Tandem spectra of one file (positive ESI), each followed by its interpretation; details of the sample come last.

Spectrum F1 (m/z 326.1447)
strong (>30%): 146.0814 [C6H12NO3+]
medium (5-30%): 110.0609 [C6H8NO+] 128.0709 [C6H10NO2+] 130.1084
weak (<5%): 85.0283 [C4H5O2+] 100.0762 127.0388 147.0847 184.0633 324.1471
Result: C12H24NO9+; most likely C12H23NO9 as [M+H]+. No structure assigned. Retention time: 15 s.
Possible structures for C12H23NO9 [M+H]+ (probability): 4-O-Glucopyranosylmoranoline, OCC1NCC(O)C(O)C1OC1OC(CO)C(O)C(O)C1O (0.16) | OCC1OC(OCC2NCC(O)C(O)C2O)C(O)C(O)C1O (0.10) | CC1OC(OC2C(CO)OC(O)C(O)C2O)C(O)C(O)C1N (0.07) | OCC1CNC(O)C(OC2OC(CO)C(O)C(O)C2O)C1O (0.06) | OCC1OC(OC2C(O)CNCC(O)C2O)C(O)C(O)C1O (0.05) | something else (0.56)

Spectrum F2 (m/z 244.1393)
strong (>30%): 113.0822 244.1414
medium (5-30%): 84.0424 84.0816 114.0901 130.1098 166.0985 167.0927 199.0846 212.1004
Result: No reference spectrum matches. No formula scored well. Fragments with one fitting formula: 167.0927 C7H11N4O+, 113.0822 C4H9N4+. Retention time: 19 s.

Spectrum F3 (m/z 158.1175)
strong (>30%): 86.0962 [C5H12N+] 95.0855 [C7H11+]
medium (5-30%): 67.0542 [C5H7+] 93.0697 [C7H9+] 96.0885
weak (<5%): 69.0696 [C5H9+] 79.0548 81.0698 91.0541 [C7H7+] 142.1228
Result: Likely tranexamic acid, NCC1CCC(C(=O)O)CC1 (C8H15NO2, [M+H]+). Class: Carboxylic acids and derivatives. Retention time: 20 s.
Possible structures for C8H15NO2 [M+H]+ (probability): tranexamic acid, NCC1CCC(C(=O)O)CC1 (0.82) | something else (0.18)

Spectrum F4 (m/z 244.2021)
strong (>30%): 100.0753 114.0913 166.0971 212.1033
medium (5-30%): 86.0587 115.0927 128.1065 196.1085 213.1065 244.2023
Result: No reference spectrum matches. No formula scored well. Fragments with one fitting formula: 114.0913 C6H12NO+. Retention time: 22 s.

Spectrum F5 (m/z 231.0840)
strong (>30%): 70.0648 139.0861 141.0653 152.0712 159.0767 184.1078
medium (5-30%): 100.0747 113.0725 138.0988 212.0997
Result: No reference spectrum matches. No formula scored well. Fragments with one fitting formula: 159.0767 C6H11N2O3+, 152.0712 C8H10NO2+, 141.0653 C6H9N2O2+, 70.0648 C4H8N+. Commonly read as 70.0648 (proline immonium), though other structures fit. Retention time: 24 s.

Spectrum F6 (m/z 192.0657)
strong (>30%): 192.0658 [C10H10NO3+ precursor]
medium (5-30%): 107.0497 [C7H7O+] 108.0449 [C6H6NO+] 109.0502 122.0592 [C7H8NO+] 135.0437 [C8H7O2+] 136.0395 [C7H6NO2+] 136.0757 [C8H10NO+] 146.0595 [C9H8NO+] 164.0704 [C9H10NO2+]
Result: C10H10NO3+; most likely C10H9NO3 as [M+H]+. No structure assigned. Retention time: 27 s.

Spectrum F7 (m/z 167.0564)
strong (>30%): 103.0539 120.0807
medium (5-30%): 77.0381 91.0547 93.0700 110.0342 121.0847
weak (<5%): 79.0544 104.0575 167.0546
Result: Composition C6H7N4O2+; not identified further. Much of the strong signal is not assigned to this ion. Retention time: 31 s.

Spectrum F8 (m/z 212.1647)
strong (>30%): 156.1022 [C8H14NO2+] 212.1644 [C12H22NO2+ precursor]
medium (5-30%): 84.0812 [C5H10N+] 98.0597 [C5H8NO+] 110.0971 [C7H12N+] 138.0931 157.1053
weak (<5%): 74.0598 [C3H8NO+] 97.0526 120.0812
Result: C12H22NO2+; most likely C12H21NO2 as [M+H]+. No structure assigned. Retention time: 38 s.

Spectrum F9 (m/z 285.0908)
strong (>30%): 154.0321 [C7H8NOS+] 184.0420 [C8H10NO2S+]
medium (5-30%): 109.0526 [C6H7NO+•] 110.0594 [C6H8NO+] 142.0302 147.0689 180.0478 [C9H10NOS+] 181.0986 196.0439 265.0480
Result: Tentative composition C12H17N2O4S+. Retention time: 40 s.

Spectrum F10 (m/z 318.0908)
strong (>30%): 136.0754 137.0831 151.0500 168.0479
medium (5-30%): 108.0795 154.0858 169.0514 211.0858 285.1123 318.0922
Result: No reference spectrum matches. Formula candidates: C15H16N3O3S+ 0.87. Top candidate: [M+H]+ of C15H15N3O3S. If C15H16N3O3S+: main product ions: 211.0858 C13H11N2O+, 168.0479 C8H10NOS+, 154.0858 C8H12NO2+, 151.0500 C7H7N2O2+, 136.0754 C8H10NO+. Retention time: 53 s.

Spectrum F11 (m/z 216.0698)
strong (>30%): 121.0883 [C8H11N+•] 136.0750 [C8H10NO+]
medium (5-30%): 91.0551 [C7H7+] 108.0816 [C7H10N+] 120.0821 121.0642 [C8H9O+] 122.0990 137.0781 150.0906 [C9H12NO+] 151.0981
Result: Tentative composition C9H14NO3S+. This spectrum alone may not be enough to confirm it. Retention time: 55 s.

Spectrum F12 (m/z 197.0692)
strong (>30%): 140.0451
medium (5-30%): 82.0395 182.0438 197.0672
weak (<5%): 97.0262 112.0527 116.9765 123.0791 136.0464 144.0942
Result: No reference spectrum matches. No formula scored well. Retention time: 56 s.

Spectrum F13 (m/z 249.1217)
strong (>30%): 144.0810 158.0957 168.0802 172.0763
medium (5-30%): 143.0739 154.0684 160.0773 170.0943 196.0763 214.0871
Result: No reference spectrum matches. No formula scored well. Fragments with one fitting formula: 158.0957 C11H12N+, 144.0810 C10H10N+. Retention time: 77 s.

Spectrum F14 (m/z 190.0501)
strong (>30%): 116.0487 [C8H6N+] 144.0443 [C9H6NO+] 162.0552 [C9H8NO2+]
medium (5-30%): 145.0479 163.0582
weak (<5%): 89.0380 117.0546
Result: Likely Kynurenic acid, O=C(O)c1cc(=O)c2ccccc2[nH]1 (C10H7NO3, [M+H]+). Class: Quinolines and derivatives. Retention time: 87 s.
Possible structures for C10H7NO3 [M+H]+ (probability): Kynurenic acid, O=C(O)c1cc(=O)c2ccccc2[nH]1 (0.79) | 8-hydroxy-2-quinolinecarboxylic acid, O=C(O)c1ccc2cccc(O)c2n1 (0.05) | something else (0.16)

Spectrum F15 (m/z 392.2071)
strong (>30%): 135.0439 [C8H7O2+] 138.0908 [C8H12NO+] 153.0546 [C8H9O3+] 156.1020 [C8H14NO2+] 194.1535 [C12H20NO+] 392.2069 [C21H30NO6+ precursor]
medium (5-30%): 98.0585 107.0493 [C7H7O+] 110.0965 [C7H12N+] 154.0581
Result: Tentative composition C21H30NO6+. Retention time: 156 s.

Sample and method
Organism listed for the study: Homo sapiens
Instrument: maXis
Sample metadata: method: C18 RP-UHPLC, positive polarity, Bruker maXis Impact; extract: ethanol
Data set: CIAO C18-LC-MS/MS Positive Polarity
